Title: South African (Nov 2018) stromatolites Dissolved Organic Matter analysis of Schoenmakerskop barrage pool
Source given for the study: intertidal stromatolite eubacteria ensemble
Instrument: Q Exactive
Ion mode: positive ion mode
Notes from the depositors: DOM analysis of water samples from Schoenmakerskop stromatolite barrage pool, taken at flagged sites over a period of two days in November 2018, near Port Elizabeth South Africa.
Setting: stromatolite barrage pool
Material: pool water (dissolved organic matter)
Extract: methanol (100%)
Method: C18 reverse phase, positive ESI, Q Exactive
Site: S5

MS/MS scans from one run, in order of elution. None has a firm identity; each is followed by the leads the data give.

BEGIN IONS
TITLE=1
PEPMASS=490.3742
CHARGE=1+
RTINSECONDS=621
81.0701 9 C6H9+
93.0700 8 C7H9+
95.0492 5 C6H7O+
95.0856 11 C7H11+
104.1070 100 C5H14NO+
105.0699 7 C8H9+
107.0856 11 C8H11+
109.0649 5 C7H9O+
109.1013 9 C8H13+
119.0856 7 C9H11+
121.1012 9
123.1169 6 C9H15+
131.0856 5 C10H11+
132.1020 19 C6H14NO2+
133.1013 8
135.0806 4
135.1171 5 C10H15+
145.1010 5 C11H13+
147.1169 6 C11H15+
149.0964 4 C10H13O+
157.1015 4 C12H13+
159.1170 7 C12H15+
161.1324 5 C12H17+
171.1170 6 C13H15+
173.1323 5 C13H17+
185.1333 4 C14H17+
455.2802 5
490.3745 99 C26H52NO7+ (precursor)
END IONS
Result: [M+H]+ of C26H51NO7; a weak lead is LDGCC 16:0, CCCCCCCCCCCCCCCC(=O)OCC(O)COC(OCC[N+](C)(C)C)C(=O)[O-] or something close to it. Estimated probability 0.67.
Candidates for C26H51NO7 [M+H]+, with the chance of each: LDGCC 16:0, CCCCCCCCCCCCCCCC(=O)OCC(O)COC(OCC[N+](C)(C)C)C(=O)[O-]: 67% | other: 33%

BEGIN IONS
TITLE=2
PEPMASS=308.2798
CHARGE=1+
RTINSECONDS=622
83.0857 2
85.1013 25 C6H13+
89.0598 100
107.0703 7 C4H11O3+
133.0859 27
151.0965 67 C6H15O4+ (loss of C10H23N)
229.2163 2
291.2530 20 C16H35O4+ (loss of NH3)
END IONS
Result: [M+NH4]+ of C16H34O4; a weak lead is 2-[2-(2-decoxyethoxy)ethoxy]ethanol, CCCCCCCCCCOCCOCCOCCO or something close to it. Likely class: Organooxygen compounds. Estimated probability 0.56.
Candidates for C16H34O4 [M+NH4]+, with the chance of each: 2-[2-(2-decoxyethoxy)ethoxy]ethanol, CCCCCCCCCCOCCOCCOCCO: 56% | 2-[2-[2-(8-methylnonoxy)ethoxy]ethoxy]ethanol, CC(C)CCCCCCCOCCOCCOCCO: 11% | other: 33%

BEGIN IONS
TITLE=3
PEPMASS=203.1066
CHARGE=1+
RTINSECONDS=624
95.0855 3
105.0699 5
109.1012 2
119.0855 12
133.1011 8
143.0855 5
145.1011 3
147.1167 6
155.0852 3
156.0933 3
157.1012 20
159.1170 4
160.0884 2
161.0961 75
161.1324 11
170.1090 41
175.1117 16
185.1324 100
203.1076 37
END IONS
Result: Composition C13H15O2+; not identified further.

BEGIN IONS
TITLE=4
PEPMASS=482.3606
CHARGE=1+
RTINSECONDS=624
86.0966 10 C5H12N+
104.1070 100 C5H14NO+
124.9999 6 C2H6O4P+
184.0733 14 C5H15NO4P+
482.3605 20 C24H53NO6P+ (precursor)
END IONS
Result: Probably LPC O-16:0, C24H52NO6P, as [M+H]+. Estimated probability 0.84.

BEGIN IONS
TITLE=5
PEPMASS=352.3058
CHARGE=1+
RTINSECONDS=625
81.0701 57 C6H9+
83.0857 24 C6H11+
85.0649 18 C5H9O+
89.0597 30
93.0700 21 C7H9+
95.0856 30 C7H11+
103.0391 17 C4H7O3+
105.0700 18 C8H9+
107.0492 100 C7H7O+
107.0856 26 C8H11+
109.1011 34 C8H13+
119.0855 25 C9H11+
121.1013 17
123.1168 43 C9H15+
133.1013 26
145.1012 20 C11H13+
147.1167 23 C11H15+
149.0598 59
150.0774 29
151.1116 15 C10H15O+
155.1431 45 C10H19O+ (loss of C8H23NO4)
159.1171 20 C12H15+ (loss of C6H27NO5)
165.1277 15 C11H17O+ (loss of C7H25NO4)
185.1535 77 C11H21O2+ (loss of C7H21NO3)
219.1748 15
223.0965 87
303.2318 30
317.2108 19
END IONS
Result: C18H42NO5+; most likely C18H38O5 as [M+NH4]+. No structure assigned. Likely class: Organooxygen compounds. This scan alone may not settle the call. Estimated probability 0.89.
Candidates for C18H38O5 [M+NH4]+, with the chance of each: 2-[2-[2-(2-decoxyethoxy)ethoxy]ethoxy]ethanol, CCCCCCCCCCOCCOCCOCCOCCO: 33% | 2-[2-[2-[2-(8-methylnonoxy)ethoxy]ethoxy]ethoxy]ethanol, CC(C)CCCCCCCOCCOCCOCCOCCO: 4% | other: 63%

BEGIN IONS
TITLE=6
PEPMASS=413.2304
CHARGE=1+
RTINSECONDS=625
81.0701 11 C6H9+
83.0857 30 C6H11+
85.0649 8 C5H9O+
93.0699 11 C7H9+
95.0856 17 C7H11+
98.9842 11 H4O4P+
101.0962 26 C6H13O+
105.0700 8 C8H9+
107.0855 13 C8H11+
109.1013 13 C8H13+
119.0855 12 C9H11+
121.1011 13
123.1170 9 C9H15+
124.9999 10 C2H6O4P+
133.1010 11
138.9791 29 C2H4O5P+
145.1012 11 C11H13+
147.1171 8 C11H15+
156.1467 8
156.9898 100 C2H6O6P+
157.1012 8 C12H13+
159.1170 10 C12H15+
183.0054 9 C4H8O6P+
186.1569 9
213.0524 55 C6H14O6P+
313.1413 42 C12H26O7P+ (loss of C6H12O)
395.2999 9
413.2256 13 C18H38O8P+ (precursor)
END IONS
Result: Tentative composition C18H38O8P+. Estimated probability 0.53.

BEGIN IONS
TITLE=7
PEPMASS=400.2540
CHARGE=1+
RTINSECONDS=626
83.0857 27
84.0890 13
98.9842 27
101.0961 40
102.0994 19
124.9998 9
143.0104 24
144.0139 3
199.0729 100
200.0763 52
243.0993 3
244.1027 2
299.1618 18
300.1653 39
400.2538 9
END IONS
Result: [M+H]+ of C18H39O7P, probably Tri(butoxyethyl)phosphate, CCCCOCCOP(=O)(OCCOCCCC)OCCOCCCC. What was isolated is the M+1 isotope of that ion. Estimated probability 0.88.

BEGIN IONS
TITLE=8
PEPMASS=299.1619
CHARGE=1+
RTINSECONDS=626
81.0701 4 C6H9+
83.0857 36 C6H11+
93.0699 3
95.0855 5 C7H11+
98.9842 20 H4O4P+
101.0961 51 C6H13O+ (loss of C6H15O5P)
105.0699 3
107.0855 4
109.1013 4
119.0855 4 C9H11+ (loss of C3H17O6P)
121.1012 3
124.9998 7 C2H6O4P+ (loss of C10H22O2)
131.0855 3
133.1011 4
143.0104 19 C2H8O5P+ (loss of C10H20O)
145.1012 4
147.1168 2
157.1016 3
159.1166 3
171.1168 3
183.1167 3
197.1322 4
199.0730 100 C6H16O5P+ (loss of C6H12O)
225.1279 2
243.0995 3
253.1949 4
281.1903 4
299.1622 35 C12H28O6P+ (precursor)
END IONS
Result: Likely Bis(2-butoxyethyl) hydrogen phosphate, CCCCOCCOP(=O)(O)OCCOCCCC or a close isomer (C12H27O6P, [M+H]+). Likely class: Organic phosphoric acids and derivatives. Estimated probability 0.83.
Candidates for C12H27O6P [M+H]+, with the chance of each: Bis(2-butoxyethyl) hydrogen phosphate, CCCCOCCOP(=O)(O)OCCOCCCC: 31% | other: 69%

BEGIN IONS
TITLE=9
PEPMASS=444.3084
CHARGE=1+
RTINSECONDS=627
81.0701 4 C6H9+
83.0856 17 C6H11+
91.0542 3
93.0699 9 C7H9+
95.0492 3
95.0855 6 C7H11+
98.9841 7 H4O4P+
101.0961 26 C6H13O+
105.0698 3
107.0855 5 C8H11+
109.0646 4
109.1012 4
119.0858 4
121.1010 3
123.0805 3
124.9998 4
131.0858 3
133.1009 4
143.0104 11 C2H8O5P+
145.1010 3
147.1166 3
157.1012 3
159.1168 3
199.0729 100 C6H16O5P+
225.0891 3
243.0997 3
299.1619 83 C12H28O6P+ (loss of C8H19NO)
399.2507 44 C18H40O7P+ (loss of C2H7N)
END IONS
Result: C20H47NO7P+; most likely C20H43O7P as [M+NH4]+. No structure assigned. Estimated probability 0.81.
Candidates for C20H43O7P [M+NH4]+, with the chance of each: CCCCCCOCCOP(=O)(OCCOCCCC)OCCOCCCC (in silico): 10% | other: 90%

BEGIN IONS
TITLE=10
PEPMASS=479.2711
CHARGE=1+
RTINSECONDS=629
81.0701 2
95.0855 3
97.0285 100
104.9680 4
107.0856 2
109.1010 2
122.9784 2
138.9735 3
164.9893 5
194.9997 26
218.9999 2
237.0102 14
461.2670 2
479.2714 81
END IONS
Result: Low-mass fragments fit 97.0285 C5H5O2+. Formula candidates: C20H39N4O9+ 0.17.

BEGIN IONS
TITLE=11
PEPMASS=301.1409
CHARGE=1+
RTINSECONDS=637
81.0700 64 C6H9+
93.0699 45 C7H9+
95.0491 44 C6H7O+
95.0855 68 C7H11+
105.0698 52 C8H9+ (loss of C8H13NaO4)
107.0854 59 C8H11+ (loss of C8H11NaO4)
109.1012 59 C8H13+ (loss of C8H9NaO4)
119.0854 65 C9H11+ (loss of C7H11NaO4)
121.1011 98
123.1167 32 C9H15+ (loss of C7H7NaO4)
131.0855 38 C10H11+ (loss of C6H11NaO4)
133.1011 72
135.0802 39
135.1167 34 C10H15+ (loss of C6H7NaO4)
145.1011 59 C11H13+ (loss of C5H9NaO4)
147.1167 48 C11H15+ (loss of C5H7NaO4)
157.1012 49 C12H13+ (loss of C4H9NaO4)
159.1168 66 C12H15+ (loss of C4H7NaO4)
171.1166 43 C13H15+ (loss of C3H7NaO4)
173.1325 72 C13H17+ (loss of C3H5NaO4)
185.1323 50 C14H17+ (loss of C2H5NaO4)
199.1482 55 C15H19+ (loss of CH3NaO4)
215.1431 100 C15H19O+ (loss of CH3NaO3)
227.1429 34 C16H19O+ (loss of H3NaO3)
241.1948 35
255.2105 50
283.2054 96
301.1412 43 C16H22NaO4+ (precursor)
END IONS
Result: Tentative composition C16H22NaO4+. Estimated probability 0.58.

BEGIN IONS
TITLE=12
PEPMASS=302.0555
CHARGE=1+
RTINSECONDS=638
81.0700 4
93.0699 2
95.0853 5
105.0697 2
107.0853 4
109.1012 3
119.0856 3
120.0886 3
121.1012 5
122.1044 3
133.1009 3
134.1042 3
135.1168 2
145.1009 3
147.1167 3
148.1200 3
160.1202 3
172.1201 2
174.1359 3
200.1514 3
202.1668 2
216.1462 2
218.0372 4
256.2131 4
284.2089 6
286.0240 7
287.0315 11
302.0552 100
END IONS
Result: Low-mass fragments fit 95.0853 C7H11+, 93.0699 C7H9+, 81.0700 C6H9+.

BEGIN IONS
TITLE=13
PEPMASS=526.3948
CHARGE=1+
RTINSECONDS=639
81.0701 21 C6H9+
89.0597 13 C4H9O2+
93.0700 27 C7H9+
95.0491 14 C6H7O+
95.0856 36 C7H11+
105.0699 17 C8H9+
107.0856 31 C8H11+
109.0651 16 C7H9O+
109.1013 35 C8H13+
119.0856 28 C9H11+
121.1014 28
123.0801 16
123.1164 14 C9H15+
125.0962 13 C8H13O+
131.0852 13 C10H11+
133.1010 23
135.0803 14
135.1170 16 C10H15+
145.1013 17 C11H13+
147.1171 19 C11H15+
149.0965 15 C10H13O+
157.1009 15 C12H13+
159.1167 19 C12H15+
171.1167 14 C13H15+
173.1325 17 C13H17+
197.1530 18 C12H21O2+
227.2006 100 C14H27O2+
236.1493 35 C10H22NO5+
END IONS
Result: Composition C26H56NO9+; not identified further. This scan alone may not settle the call. Estimated probability 0.97.

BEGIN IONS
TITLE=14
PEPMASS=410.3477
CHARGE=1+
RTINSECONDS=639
83.0857 2
85.1013 21 C6H13+
89.0597 100
97.1012 3
99.1168 3
107.0703 2
133.0858 58
151.0966 5 C6H15O4+
177.1121 11
195.1225 4
239.1489 27 C10H23O6+ (loss of C11H25N)
243.2318 5
287.2581 2
393.3209 26 C21H45O6+ (loss of NH3)
END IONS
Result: [M+NH4]+ of C21H44O6; a weak lead is 2-[2-[2-[2-(2-undecoxyethoxy)ethoxy]ethoxy]ethoxy]ethanol, CCCCCCCCCCCOCCOCCOCCOCCOCCO or something close to it. Likely class: Organooxygen compounds. Estimated probability 0.66.
Candidates for C21H44O6 [M+NH4]+, with the chance of each: 2-[2-[2-[2-(2-undecoxyethoxy)ethoxy]ethoxy]ethoxy]ethanol, CCCCCCCCCCCOCCOCCOCCOCCOCCO: 66% | CC(C)CCCCCCCCOCCOCCOCCOCCOCCO: 5% | other: 29%

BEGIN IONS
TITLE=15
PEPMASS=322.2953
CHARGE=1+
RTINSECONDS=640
85.1012 23 C6H13+
89.0597 100
97.1011 2
99.1167 2
107.0702 10 C4H11O3+
133.0858 23
151.0964 80 C6H15O4+ (loss of C11H25N)
165.1121 3
299.0616 3
305.2686 14 C17H37O4+ (loss of NH3)
END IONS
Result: [M+NH4]+ of C17H36O4; a weak lead is 2-[2-(2-undecoxyethoxy)ethoxy]ethanol, CCCCCCCCCCCOCCOCCOCCO or something close to it. Likely class: Organooxygen compounds. Estimated probability 0.69.
Candidates for C17H36O4 [M+NH4]+, with the chance of each: 2-[2-(2-undecoxyethoxy)ethoxy]ethanol, CCCCCCCCCCCOCCOCCOCCO: 69% | 2-[2-[2-(9-methyldecoxy)ethoxy]ethoxy]ethanol, CC(C)CCCCCCCCOCCOCCOCCO: 7% | other: 24%

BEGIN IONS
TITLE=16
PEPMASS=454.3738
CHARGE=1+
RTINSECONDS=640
81.0700 16 C6H9+
85.1013 19 C6H13+
87.0804 10 C5H11O+
89.0598 100 C4H9O2+
93.0698 18 C7H9+
95.0492 10 C6H7O+
95.0856 16 C7H11+
105.0701 11 C8H9+
107.0855 16 C8H11+
109.0648 11 C7H9O+
109.1014 16 C8H13+
119.0854 15 C9H11+
121.1012 18
123.0803 11
133.0859 69
133.1009 18
135.1169 11 C10H15+
145.1007 12 C11H13+
147.1165 10 C11H15+
151.1116 10 C10H15O+
159.1168 13 C12H15+
177.1124 25 C8H17O4+
188.1068 13
253.1338 14
283.1751 40 C12H27O7+ (loss of C11H25N)
337.2271 47
355.2374 22
437.3471 21 C23H49O7+ (loss of NH3)
END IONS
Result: [M+NH4]+ of C23H48O7; a weak lead is CCCCCCCCCCCOCCOCCOCCOCCOCCOCCO or something close to it. Estimated probability 0.50.
Candidates for C23H48O7 [M+NH4]+, with the chance of each: CCCCCCCCCCCOCCOCCOCCOCCOCCOCCO: 29% | other: 71%

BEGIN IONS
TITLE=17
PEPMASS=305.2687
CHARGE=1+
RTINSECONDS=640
81.0699 4 C6H9+
83.0856 3
85.1012 21 C6H13+
89.0597 100
93.0698 2
95.0855 3
97.1011 3
107.0702 7 C4H11O3+ (loss of C13H26O)
107.0854 3
109.1011 3
119.0855 3
121.1011 10
123.1167 5 C9H15+ (loss of C8H22O4)
133.0858 18
145.1012 2
147.1167 2
151.0964 30 C6H15O4+ (loss of C11H22)
273.1788 2
287.2297 3
END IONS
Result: [M+H]+ of C17H36O4; a weak lead is 2-[2-(2-undecoxyethoxy)ethoxy]ethanol, CCCCCCCCCCCOCCOCCOCCO or something close to it. Likely class: Organooxygen compounds. Estimated probability 0.70.
Candidates for C17H36O4 [M+H]+, with the chance of each: 2-[2-(2-undecoxyethoxy)ethoxy]ethanol, CCCCCCCCCCCOCCOCCOCCO: 70% | 2-[2-[2-(8-methyldecoxy)ethoxy]ethoxy]ethanol, CCC(C)CCCCCCCOCCOCCOCCO: 3% | other: 27%

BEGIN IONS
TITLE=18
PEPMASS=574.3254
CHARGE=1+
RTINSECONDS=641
81.0700 10 C6H9+
83.0856 9 C6H11+
85.1012 9 C6H13+
93.0698 3
95.0855 17 C7H11+
97.1011 6 C7H13+
109.1011 12 C8H13+
111.1168 2
119.0853 2
123.1167 6 C9H15+
133.1010 3
137.1325 3
145.1008 2
191.0009 2
239.2368 24 C16H31O+
257.2472 5 C16H33O2+
313.2736 100 C19H37O3+
331.2840 11 C19H39O4+
336.1656 3
END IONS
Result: Tentatively the lipid SQMG 16:0 (C25H48O11S, [M+NH4]+). Estimated probability 0.59.

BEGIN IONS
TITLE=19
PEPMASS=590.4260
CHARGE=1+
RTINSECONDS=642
81.0701 19 C6H9+
85.1013 19 C6H13+
89.0597 100
93.0698 26 C7H9+
95.0491 14 C6H7O+
95.0856 30 C7H11+
105.0697 21 C8H9+
107.0854 27 C8H11+
109.0647 15 C7H9O+
109.1014 19 C8H13+
111.0805 14 C7H11O+
119.0853 26 C9H11+
121.0647 42 C8H9O+
121.1008 23
131.0855 16 C10H11+
133.0858 70
133.1009 22
135.0798 22
145.1013 22 C11H13+
147.0797 20 C10H11O+
147.1166 17 C11H15+
149.0958 28 C10H13O+
159.1171 14 C12H15+
163.1118 21 C11H15O+
165.0910 26 C10H13O2+
247.2054 16 C17H27O+
291.2327 39 C19H31O2+
573.3981 14 C31H57O9+ (loss of NH3)
END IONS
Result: C31H60NO9+; most likely C31H56O9 as [M+NH4]+. No structure assigned. Estimated probability 0.83.
Candidates for C31H56O9 [M+NH4]+, with the chance of each: CCCCCCCCCc1ccc(OCCOCCOCCOCCOCCOCCOCCOCCO)cc1: 48% | other: 52%
